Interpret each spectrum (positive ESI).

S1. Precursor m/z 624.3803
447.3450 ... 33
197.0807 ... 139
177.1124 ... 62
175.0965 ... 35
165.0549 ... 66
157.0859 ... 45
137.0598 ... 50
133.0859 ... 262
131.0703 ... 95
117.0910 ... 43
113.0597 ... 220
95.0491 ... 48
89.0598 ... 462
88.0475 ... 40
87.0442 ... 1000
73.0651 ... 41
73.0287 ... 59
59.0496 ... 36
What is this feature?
Low-mass fragments fit 89.0598 C4H9O2+, 87.0442 C4H7O2+, 73.0287 C3H5O2+. Retention 123 s.

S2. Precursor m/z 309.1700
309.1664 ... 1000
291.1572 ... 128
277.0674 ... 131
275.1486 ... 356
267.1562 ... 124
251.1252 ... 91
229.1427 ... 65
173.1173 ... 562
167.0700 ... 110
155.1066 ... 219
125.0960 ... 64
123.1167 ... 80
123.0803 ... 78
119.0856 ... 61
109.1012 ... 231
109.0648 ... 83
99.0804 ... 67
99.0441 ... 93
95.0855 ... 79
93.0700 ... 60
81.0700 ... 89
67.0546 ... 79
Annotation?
Low-mass fragments fit 123.1167 C9H15+, 119.0856 C9H11+, 109.1012 C8H13+, 95.0855 C7H11+, 93.0700 C7H9+, 81.0700 C6H9+, 67.0546 C5H7+. Retention 123 s.

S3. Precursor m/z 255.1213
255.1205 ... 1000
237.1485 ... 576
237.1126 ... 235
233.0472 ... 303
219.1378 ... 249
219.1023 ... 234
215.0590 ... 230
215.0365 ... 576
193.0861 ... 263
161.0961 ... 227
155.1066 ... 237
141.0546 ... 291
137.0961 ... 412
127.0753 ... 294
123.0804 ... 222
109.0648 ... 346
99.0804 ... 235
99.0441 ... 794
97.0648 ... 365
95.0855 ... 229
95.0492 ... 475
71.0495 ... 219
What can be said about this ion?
Best ion formula, uncertain: C11H20NaO5+. This ion alone may not settle the call. (p = 0.68). Retention 123 s.
Peak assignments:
- 255.1205: C11H20NaO5+ (precursor)
- 161.0961: C11H13O+ loss of H7NaO4
- 155.1066: C9H15O2+
- 141.0546: C7H9O3+
- 137.0961: C9H13O+
- 127.0753: C7H11O2+
- 123.0804: C8H11O+
- 109.0648: C7H9O+
- 99.0804: C6H11O+
- 99.0441: C5H7O2+
- 97.0648: C6H9O+
- 95.0855: C7H11+
- 95.0492: C6H7O+
- 71.0495: C4H7O+

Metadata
Organism or sample type: Homo sapiens
Instrument: Q Exactive
This injection: time: day 6; material: arm skin swab; extract: ethanol-water (9:1); method: C18 reverse phase, positive ESI, Q Exactive
Tags: SEED, untargeted metabolomics, fecal
